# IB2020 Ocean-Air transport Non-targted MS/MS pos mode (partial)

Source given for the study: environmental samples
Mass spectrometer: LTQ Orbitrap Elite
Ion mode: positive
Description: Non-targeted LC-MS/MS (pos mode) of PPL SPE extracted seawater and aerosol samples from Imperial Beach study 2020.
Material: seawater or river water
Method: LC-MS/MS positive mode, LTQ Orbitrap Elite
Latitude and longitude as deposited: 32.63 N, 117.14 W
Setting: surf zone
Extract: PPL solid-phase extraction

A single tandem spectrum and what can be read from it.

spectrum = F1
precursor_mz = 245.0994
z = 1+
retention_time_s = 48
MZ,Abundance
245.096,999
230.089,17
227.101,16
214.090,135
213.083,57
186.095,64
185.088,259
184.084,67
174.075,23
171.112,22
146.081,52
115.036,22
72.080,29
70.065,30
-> Small ions: 174.075 C7H12NO4+, 171.112 C8H15N2O2+, 72.080 C4H10N+, 70.065 C4H8N+.
